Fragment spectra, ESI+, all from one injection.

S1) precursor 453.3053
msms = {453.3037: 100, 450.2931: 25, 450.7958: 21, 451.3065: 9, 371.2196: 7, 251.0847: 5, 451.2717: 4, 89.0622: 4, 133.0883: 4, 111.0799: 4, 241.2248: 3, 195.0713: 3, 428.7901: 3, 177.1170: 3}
Ion formula probably C22H45O9+. This spectrum alone may not be enough to confirm it. Elutes at 7.2 min.

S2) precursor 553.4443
msms = {133.0893: 100, 551.3649: 54, 89.0625: 52, 177.1169: 50, 527.8309: 9, 527.3295: 9, 371.2336: 8, 277.1061: 8, 85.1022: (8, "C6H13+"), 127.1499: (7, "C9H19+"), 550.3844: 7, 221.1420: 6, 271.2674: (6, "C17H35O2+"), 553.4370: 6, 113.1343: (6, "C8H17+"), 213.2265: 5, 178.1174: 5, 131.0752: 5}
Ion formula probably C28H61N2O8+. Another ion of the same compound would help confirm this. (p = 0.88). Elutes at 7.3 min.

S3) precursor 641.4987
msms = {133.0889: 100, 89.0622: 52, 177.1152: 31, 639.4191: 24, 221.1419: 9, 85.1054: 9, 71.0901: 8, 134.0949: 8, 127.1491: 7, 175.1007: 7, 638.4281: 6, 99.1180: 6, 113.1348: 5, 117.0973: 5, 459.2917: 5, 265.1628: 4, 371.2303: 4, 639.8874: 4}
By mass alone: 127.1491 C9H19+, 99.1180 C7H15+. Elutes at 7.3 min.

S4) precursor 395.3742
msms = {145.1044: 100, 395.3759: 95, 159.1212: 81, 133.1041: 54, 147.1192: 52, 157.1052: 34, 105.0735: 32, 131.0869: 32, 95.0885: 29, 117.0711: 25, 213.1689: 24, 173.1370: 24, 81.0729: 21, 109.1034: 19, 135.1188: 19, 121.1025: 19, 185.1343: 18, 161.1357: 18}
By mass alone: 135.1188 C10H15+, 121.1025 C9H13+, 109.1034 C8H13+. Elutes at 7.8 min.

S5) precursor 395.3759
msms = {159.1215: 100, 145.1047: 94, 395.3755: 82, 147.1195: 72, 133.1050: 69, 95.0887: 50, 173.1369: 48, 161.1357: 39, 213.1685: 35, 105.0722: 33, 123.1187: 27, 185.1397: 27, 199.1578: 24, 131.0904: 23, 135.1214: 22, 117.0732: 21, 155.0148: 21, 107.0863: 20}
By mass alone: 123.1187 C9H15+. Elutes at 7.8 min.

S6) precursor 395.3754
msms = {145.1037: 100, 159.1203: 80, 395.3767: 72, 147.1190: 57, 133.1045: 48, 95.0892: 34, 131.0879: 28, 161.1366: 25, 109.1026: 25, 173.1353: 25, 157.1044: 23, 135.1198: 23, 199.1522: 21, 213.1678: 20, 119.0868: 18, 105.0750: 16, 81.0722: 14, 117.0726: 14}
By mass alone: 109.1026 C8H13+. Elutes at 7.9 min.

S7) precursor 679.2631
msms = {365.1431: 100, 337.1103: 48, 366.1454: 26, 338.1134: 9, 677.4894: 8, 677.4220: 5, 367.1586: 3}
Candidate ion formulas, none certain: C33H43O15+ (score 0.22, explains 84%). Elutes at 8.1 min.

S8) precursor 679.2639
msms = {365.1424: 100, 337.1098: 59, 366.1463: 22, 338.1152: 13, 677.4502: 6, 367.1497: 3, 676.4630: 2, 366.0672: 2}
Candidate ion formulas, none certain: C33H43O15+ (score 0.20, explains 88%). Elutes at 8.2 min.

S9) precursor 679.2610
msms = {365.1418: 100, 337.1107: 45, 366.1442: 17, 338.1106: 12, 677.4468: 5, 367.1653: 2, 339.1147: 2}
Candidate ion formulas, none certain: C33H43O15+ (score 0.38, explains 93%). Elutes at 8.7 min.

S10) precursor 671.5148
msms = {671.5156: (100, "C37H72N2O6P+ precursor"), 184.0775: (24, "C12H10NO+"), 669.4470: 2, 668.5192: 2, 668.4277: 2}
Likely formula C37H71N2O6P ([M+H]+, ion C37H72N2O6P+). (p = 0.72). Elutes at 8.7 min.

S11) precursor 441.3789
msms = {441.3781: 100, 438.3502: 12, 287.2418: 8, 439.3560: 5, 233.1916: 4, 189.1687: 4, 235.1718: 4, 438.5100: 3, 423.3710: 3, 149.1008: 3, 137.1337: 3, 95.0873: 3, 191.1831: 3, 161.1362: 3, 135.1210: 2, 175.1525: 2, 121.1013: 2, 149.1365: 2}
Ion formula probably C30H49O2+. A better scan would help confirm this. Elutes at 8.9 min.

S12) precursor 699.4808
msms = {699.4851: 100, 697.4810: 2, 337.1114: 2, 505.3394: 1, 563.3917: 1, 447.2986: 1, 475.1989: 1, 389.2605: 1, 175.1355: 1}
Ion formula probably C38H69NO8P+. The selected precursor is its M+1 isotope peak. Elutes at 9.0 min.

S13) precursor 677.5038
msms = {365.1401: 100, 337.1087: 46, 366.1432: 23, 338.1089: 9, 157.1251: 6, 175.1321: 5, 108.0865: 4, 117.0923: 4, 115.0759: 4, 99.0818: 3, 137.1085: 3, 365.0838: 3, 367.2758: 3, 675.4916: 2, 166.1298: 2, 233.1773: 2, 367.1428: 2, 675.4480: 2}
Ion formula probably C37H70N2NaO7+. A better scan would help confirm this. Elutes at 9.0 min.

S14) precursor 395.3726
msms = {145.1027: (100, "C11H13+"), 159.1189: (98, "C12H15+"), 395.3708: (76, "C29H47+ precursor"), 147.1181: (66, "C11H15+"), 133.1027: (53, "C10H13+"), 95.0877: (35, "C7H11+"), 173.1340: (34, "C13H17+"), 107.0884: 26, 199.1506: (24, "C15H19+"), 213.1667: (23, "C16H21+"), 157.1021: (22, "C12H13+"), 105.0721: (22, "C8H9+"), 81.0716: (19, "C6H9+"), 131.0880: 18, 119.0876: (18, "C9H11+"), 185.1353: (18, "C14H17+"), 161.1339: (17, "C12H17+"), 121.1042: 16}
Ion formula probably C29H47+. Class: Steroids and steroid derivatives. A better scan would help confirm this. (p = 0.85). Elutes at 9.2 min.
Ranked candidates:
- Ikshusterol, CCC(CCC(C)C1CCC2C3C(O)C=C4CC(O)CCC4(C)C3CCC12C)C(C)C as [M+H-2H2O]+ 0.13
- Stigmast-4-ene-3,6-diol, CCC(CCC(C)C1CCC2C3CC(O)C4=CC(O)CCC4(C)C3CCC12C)C(C)C as [M+H-2H2O]+ 0.03
- CCC(CCC(C)C1CCC2C3C=CC4=CC=CCC4(C)C3CCC12C)C(C)C as [M+H]+ 0.03
- not listed 0.81

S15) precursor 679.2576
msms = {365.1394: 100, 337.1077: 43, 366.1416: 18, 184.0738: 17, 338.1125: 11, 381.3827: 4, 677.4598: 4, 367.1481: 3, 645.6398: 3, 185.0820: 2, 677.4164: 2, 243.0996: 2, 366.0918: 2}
Candidate ion formulas, none certain: C31H44NaO15+ (score 0.08, explains 83%). Elutes at 9.2 min.

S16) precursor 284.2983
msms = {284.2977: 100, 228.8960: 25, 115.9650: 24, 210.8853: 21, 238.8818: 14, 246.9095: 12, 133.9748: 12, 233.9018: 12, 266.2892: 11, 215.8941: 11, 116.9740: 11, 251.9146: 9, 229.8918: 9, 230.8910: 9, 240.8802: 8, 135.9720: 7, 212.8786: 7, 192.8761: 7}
Likely inorganic or metal-containing ion. (p = 0.80). Elutes at 9.2 min.

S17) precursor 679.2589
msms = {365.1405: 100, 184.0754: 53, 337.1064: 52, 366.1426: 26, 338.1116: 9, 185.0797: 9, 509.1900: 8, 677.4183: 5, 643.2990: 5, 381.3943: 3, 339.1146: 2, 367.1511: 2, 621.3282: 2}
Candidate ion formulas, none certain: C33H43O15+ (score 0.35, explains 84%); C31H44NaO15+ (score 0.09, explains 84%). Elutes at 9.3 min.

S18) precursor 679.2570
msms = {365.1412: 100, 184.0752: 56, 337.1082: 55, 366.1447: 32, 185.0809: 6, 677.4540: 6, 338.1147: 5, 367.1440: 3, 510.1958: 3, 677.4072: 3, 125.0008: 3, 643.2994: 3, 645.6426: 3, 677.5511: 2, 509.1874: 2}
Candidate ion formulas, none certain: C33H43O15+ (score 0.27, explains 79%); C31H44NaO15+ (score 0.08, explains 83%). Elutes at 9.3 min.

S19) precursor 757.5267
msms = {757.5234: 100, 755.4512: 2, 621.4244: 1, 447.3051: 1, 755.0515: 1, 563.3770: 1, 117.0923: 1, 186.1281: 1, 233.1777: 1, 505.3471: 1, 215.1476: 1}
Ion formula probably C42H75N2NaO6P+. Another ion of the same compound would help confirm this. Elutes at 9.3 min.

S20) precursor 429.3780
msms = {429.3771: (100, "C29H49O2+ precursor"), 411.3659: (29, "C29H47O+ (H2O lost)"), 175.1134: (17, "C12H15O+"), 393.3574: (14, "C29H45+ (2 H2O lost)"), 412.3691: 9, 135.1162: (9, "C10H15+"), 109.1029: (8, "C8H13+"), 253.1965: 7, 149.0979: (6, "C10H13O+"), 201.1315: 6, 95.0870: (6, "C7H11+"), 159.1181: (6, "C12H15+"), 189.1313: 6, 135.0817: (5, "C9H11O+"), 215.1420: (5, "C15H19O+"), 161.0984: (5, "C11H13O+"), 123.1181: (5, "C9H15+"), 147.1135: 5}
[M+H]+ of C29H48O2; a weak lead is CCC(CCC(C)C1CCC2C3C(=O)C=C4CC(O)CCC4(C)C3CCC12C)C(C)C or something close to it. Class: Steroids and steroid derivatives. (p = 0.50). Elutes at 9.4 min.
Ranked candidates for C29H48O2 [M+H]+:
- CCC(CCC(C)C1CCC2C3C(=O)C=C4CC(O)CCC4(C)C3CCC12C)C(C)C 0.24
- 6alpha-hydroxystigmast-4-en-3-one, CCC(CCC(C)C1CCC2C3CC(O)C4=CC(=O)CCC4(C)C3CCC12C)C(C)C 0.10
- CCC(CCC(C)C1CCC2C3C(C=O)=C4CC(O)CCC4(C)C3CCC12C)C(C)C 0.05
- not listed 0.61

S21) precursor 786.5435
msms = {786.5468: (100, "C44H78NNaO7P+ precursor"), 737.5085: 2, 389.2636: 2, 117.0917: (1, "C6H13O2+"), 783.6109: 1}
Likely the lipid PC O-36:6 (C44H78NO7P, [M+Na]+). Another ion of the same compound would help confirm this. (p = 0.71). Elutes at 9.5 min.

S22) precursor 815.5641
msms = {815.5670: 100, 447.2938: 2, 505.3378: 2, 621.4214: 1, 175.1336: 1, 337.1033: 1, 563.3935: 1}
Ion formula probably C46H81NaO8P+. Another ion of the same compound would help confirm this. Elutes at 9.8 min.

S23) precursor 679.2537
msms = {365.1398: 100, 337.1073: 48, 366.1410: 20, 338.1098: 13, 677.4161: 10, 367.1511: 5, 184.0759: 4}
Candidate ion formulas, none certain: C40H39O10+ (score 0.13, explains 90%). Elutes at 9.8 min.

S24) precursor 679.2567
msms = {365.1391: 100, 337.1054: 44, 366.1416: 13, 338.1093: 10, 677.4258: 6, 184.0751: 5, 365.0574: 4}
Candidate ion formulas, none certain: C33H43O15+ (score 0.20, explains 92%). Elutes at 9.9 min.

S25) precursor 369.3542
msms = {147.1177: (100, "C11H15+"), 161.1338: (64, "C12H17+"), 109.1023: (50, "C8H13+"), 135.1165: (39, "C10H15+"), 369.3533: (38, "C27H45+ precursor"), 119.0857: (31, "C9H11+"), 133.1024: (30, "C10H13+"), 175.1494: (26, "C13H19+"), 95.0871: (26, "C7H11+"), 149.1330: (25, "C11H17+"), 105.0704: (23, "C8H9+"), 123.1170: (18, "C9H15+"), 121.1027: (17, "C9H13+"), 107.0863: (17, "C8H11+"), 159.1185: (15, "C12H15+"), 81.0713: (14, "C6H9+"), 215.1806: (13, "C16H23+"), 189.1658: (12, "C14H21+")}
Composition C27H45+; not identified further. Class: Steroids and steroid derivatives. A better scan would help confirm this. (p = 0.95). Elutes at 10.5 min.

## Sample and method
Organism: Homo sapiens
Instrument: maXis
Preparation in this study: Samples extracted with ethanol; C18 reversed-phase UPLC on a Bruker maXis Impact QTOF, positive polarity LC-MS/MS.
Method: C18 RP-UPLC maXis Impact positive mode
Material: skin swab
Clinical group: healthy late preterm infant
